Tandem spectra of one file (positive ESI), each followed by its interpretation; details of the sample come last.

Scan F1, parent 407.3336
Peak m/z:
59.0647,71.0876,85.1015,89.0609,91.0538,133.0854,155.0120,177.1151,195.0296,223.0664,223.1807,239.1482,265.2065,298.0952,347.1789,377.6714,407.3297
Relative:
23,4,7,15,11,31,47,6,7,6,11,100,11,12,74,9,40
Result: Tentatively Laureth-5, CCCCCCCCCCCCOCCOCCOCCOCCOCCO or a related isomer (C22H46O6, [M+H]+). Observed at 110 s.

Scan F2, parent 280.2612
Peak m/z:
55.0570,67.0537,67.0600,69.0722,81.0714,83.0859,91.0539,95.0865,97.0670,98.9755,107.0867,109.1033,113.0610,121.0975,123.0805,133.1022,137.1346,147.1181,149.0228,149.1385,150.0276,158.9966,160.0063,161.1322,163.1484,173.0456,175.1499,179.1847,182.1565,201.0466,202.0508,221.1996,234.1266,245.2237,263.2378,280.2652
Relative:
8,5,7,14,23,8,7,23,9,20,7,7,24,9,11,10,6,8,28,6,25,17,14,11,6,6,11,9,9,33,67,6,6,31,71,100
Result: Ion formula C18H34NO+; adduct and structure open. Observed at 130 s.

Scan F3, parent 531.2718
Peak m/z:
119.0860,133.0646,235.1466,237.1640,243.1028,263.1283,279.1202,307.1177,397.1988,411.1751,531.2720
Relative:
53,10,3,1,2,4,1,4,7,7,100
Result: Ion formula probably C33H39O6+. This ion alone may not settle the call. Observed at 131 s.

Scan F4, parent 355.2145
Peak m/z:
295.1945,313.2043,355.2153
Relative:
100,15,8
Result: Candidate ion formulas, none certain: C17H31N4O2S+ 0.33. Precursor loses C2H2O to 313.2043, C2H4O2 to 295.1945. Observed at 138 s.

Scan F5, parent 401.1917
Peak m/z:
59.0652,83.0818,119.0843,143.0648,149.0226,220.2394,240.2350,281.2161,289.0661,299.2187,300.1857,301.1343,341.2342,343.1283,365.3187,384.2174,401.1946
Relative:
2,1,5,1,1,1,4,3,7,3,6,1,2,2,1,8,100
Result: Ion C21H30NaO6+, likely [M+Na]+ of C21H30O6; structure open. Observed at 139 s.

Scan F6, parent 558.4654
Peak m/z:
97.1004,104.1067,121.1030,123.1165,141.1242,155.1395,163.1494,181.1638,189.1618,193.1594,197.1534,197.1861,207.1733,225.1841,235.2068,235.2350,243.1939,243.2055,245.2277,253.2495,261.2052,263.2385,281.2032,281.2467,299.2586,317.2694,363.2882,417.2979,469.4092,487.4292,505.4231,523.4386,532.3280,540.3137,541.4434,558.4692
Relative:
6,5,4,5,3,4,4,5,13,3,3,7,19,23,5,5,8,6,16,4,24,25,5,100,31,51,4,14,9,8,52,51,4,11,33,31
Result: Ion formula probably C32H64NO6+. Observed at 121 s.

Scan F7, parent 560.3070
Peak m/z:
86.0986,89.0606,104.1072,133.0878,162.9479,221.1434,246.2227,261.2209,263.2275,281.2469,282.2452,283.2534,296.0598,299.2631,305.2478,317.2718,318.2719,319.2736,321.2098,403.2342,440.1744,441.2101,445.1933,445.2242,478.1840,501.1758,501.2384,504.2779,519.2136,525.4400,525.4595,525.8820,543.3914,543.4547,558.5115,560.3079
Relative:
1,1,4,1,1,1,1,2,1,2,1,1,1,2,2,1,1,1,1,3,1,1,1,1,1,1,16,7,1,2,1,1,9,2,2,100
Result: Tentatively the lipid LPC 18:1 (C26H52NO7P, [M+K]+). A better scan would help confirm this. Observed at 113 s.

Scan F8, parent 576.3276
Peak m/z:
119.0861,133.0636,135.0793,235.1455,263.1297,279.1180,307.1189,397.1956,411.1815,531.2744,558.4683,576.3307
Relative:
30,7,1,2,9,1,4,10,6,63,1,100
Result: Precursor loses C2H7N to 531.2744. Low-mass fragments fit 119.0861 C9H11+. Observed at 132 s.

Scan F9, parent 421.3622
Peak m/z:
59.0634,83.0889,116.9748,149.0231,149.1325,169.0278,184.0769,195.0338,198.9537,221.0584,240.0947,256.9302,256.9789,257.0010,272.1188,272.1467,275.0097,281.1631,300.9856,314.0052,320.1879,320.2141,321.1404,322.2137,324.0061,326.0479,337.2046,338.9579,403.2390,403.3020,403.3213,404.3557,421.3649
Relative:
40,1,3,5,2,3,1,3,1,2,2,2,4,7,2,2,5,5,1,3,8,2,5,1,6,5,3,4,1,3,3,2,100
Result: Ion formula C22H49N2O5+; adduct and structure open. This ion alone may not settle the call. Observed at 113 s.

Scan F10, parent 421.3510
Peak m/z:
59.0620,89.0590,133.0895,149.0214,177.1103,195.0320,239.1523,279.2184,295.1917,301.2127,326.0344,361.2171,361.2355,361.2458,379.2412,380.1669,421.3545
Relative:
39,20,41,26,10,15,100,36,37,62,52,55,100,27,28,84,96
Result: Ion formula C23H49O6+; adduct and structure open. A better scan would help confirm this. Observed at 136 s.

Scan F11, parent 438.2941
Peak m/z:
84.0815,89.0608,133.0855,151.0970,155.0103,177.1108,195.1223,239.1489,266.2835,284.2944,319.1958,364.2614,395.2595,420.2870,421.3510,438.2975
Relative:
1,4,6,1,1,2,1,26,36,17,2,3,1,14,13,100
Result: Ion formula probably C21H45NO6P+. Observed at 126 s.

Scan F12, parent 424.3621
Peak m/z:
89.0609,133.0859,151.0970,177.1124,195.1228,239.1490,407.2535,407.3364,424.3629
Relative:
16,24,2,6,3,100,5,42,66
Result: Likely Laureth-5, CCCCCCCCCCCCOCCOCCOCCOCCOCCO or a close isomer (C22H46O6, [M+NH4]+). Class: Organooxygen compounds. Observed at 108 s.
Ranked candidates for C22H46O6 [M+NH4]+: Laureth-5, CCCCCCCCCCCCOCCOCCOCCOCCOCCO (0.78) | CCCCCCCCCCC(C)OCCOCCOCCOCCOCCO (0.04) | not listed (0.18)

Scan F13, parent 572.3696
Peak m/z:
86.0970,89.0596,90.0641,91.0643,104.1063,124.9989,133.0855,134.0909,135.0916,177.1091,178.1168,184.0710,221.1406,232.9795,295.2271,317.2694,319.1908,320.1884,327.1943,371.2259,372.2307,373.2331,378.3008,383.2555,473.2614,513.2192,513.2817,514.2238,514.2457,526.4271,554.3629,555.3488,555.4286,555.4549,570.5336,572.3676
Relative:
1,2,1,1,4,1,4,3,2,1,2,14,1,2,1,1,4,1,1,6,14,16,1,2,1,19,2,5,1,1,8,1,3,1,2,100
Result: Ion formula probably C30H55NO7P+. This spectrum alone may not be enough to confirm it. Observed at 119 s.

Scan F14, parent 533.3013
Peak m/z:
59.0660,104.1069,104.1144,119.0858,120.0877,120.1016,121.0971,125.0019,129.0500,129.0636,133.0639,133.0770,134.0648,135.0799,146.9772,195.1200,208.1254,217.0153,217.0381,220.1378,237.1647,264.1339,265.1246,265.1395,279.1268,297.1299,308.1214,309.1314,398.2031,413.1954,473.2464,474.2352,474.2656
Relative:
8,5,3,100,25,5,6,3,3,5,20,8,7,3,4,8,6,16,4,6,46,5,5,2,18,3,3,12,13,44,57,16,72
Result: Low-mass fragments fit 119.0858 C9H11+, 104.1069 C5H14NO+. Observed at 139 s.

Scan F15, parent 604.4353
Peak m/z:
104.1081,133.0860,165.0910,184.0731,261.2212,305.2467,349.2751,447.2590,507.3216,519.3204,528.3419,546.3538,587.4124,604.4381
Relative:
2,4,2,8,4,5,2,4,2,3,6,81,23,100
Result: Ion formula probably C32H62NO9+. Observed at 103 s.

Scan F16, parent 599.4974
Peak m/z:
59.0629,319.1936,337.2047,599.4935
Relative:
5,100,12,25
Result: Ion formula probably C34H67N2O6+. This ion alone may not settle the call. Observed at 117 s.

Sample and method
Organism: Homo sapiens
Run details: material: fasted plasma; method: positive mode QTOF; clinical group: healthy control
Dataset: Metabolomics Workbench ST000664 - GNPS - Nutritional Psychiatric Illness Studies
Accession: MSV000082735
